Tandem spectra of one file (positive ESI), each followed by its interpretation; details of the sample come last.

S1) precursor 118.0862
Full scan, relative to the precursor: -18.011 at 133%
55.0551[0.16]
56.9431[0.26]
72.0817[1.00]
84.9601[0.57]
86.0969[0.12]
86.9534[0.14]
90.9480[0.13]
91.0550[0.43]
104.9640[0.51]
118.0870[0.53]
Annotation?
Composition C5H12NO2+; not identified further. Much of the strong signal is not assigned to this ion. tR 860 s. Collision energy 30.

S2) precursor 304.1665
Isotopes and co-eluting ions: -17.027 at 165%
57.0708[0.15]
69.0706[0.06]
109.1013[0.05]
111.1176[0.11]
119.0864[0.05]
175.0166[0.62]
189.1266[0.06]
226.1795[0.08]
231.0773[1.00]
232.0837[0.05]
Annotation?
Composition C14H27NO4P+; not identified further. A better scan would help confirm this. tR 858 s. Collision energy 30.

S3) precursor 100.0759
55.0551[0.06] C4H7+ (CH3NO lost)
56.0502[0.01] C3H6N+ (C2H4O lost)
58.0297[0.04] C2H4NO+ (C3H6 lost)
69.0341[0.02] C4H5O+ (CH5N lost)
72.0451[0.02] C3H6NO+ (C2H4 lost)
74.9691[0.01]
81.0706[0.01]
82.0662[0.01] C5H8N+ (H2O lost)
83.0861[0.10]
100.0759[1.00] C5H10NO+ precursor
Which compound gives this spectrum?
Tentative composition C5H10NO+. tR 859 s. Collision energy 30.

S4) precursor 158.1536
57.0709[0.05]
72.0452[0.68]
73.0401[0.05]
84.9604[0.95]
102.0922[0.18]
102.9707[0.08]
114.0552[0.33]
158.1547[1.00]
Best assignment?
Likely formula C9H19NO ([M+H]+, ion C9H20NO+). tR 859 s. Collision energy 30.

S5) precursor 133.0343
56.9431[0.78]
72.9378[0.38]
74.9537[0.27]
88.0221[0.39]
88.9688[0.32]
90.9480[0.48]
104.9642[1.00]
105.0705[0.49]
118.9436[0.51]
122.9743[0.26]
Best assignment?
Likely inorganic or metal-containing ion. tR 859 s. Collision energy 30.

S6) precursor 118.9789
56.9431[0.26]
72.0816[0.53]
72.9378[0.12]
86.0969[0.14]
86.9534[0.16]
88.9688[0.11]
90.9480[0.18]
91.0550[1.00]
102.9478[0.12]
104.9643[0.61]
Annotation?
Likely inorganic or metal-containing ion. A better scan would help confirm this. tR 858 s. Collision energy 30.

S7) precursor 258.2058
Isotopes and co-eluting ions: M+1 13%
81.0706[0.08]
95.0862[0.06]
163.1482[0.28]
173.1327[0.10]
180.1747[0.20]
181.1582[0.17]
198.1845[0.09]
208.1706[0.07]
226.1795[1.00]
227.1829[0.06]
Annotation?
Likely formula C14H27NO3 ([M+H]+, ion C14H28NO3+). tR 857 s. Collision energy 30.

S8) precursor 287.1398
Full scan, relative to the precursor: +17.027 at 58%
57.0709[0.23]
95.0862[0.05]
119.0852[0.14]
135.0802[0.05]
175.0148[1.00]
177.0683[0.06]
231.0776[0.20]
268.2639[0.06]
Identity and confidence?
Tentative composition C14H24O4P+. Another ion of the same compound would help confirm this. tR 857 s. Collision energy 30.

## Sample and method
Organism or sample type: Homo sapiens
Acquired on: Agilent 6545 QTOF
Run details: strain: MDA-MB-231; genotype: control (empty vector); extract: 80% methanol; material: breast cancer cells; chromatography: Reversed phase; Agilent InfityLab Poroshell 120 SB-C18 (100 x 2.1mm, 2.7um)
Title: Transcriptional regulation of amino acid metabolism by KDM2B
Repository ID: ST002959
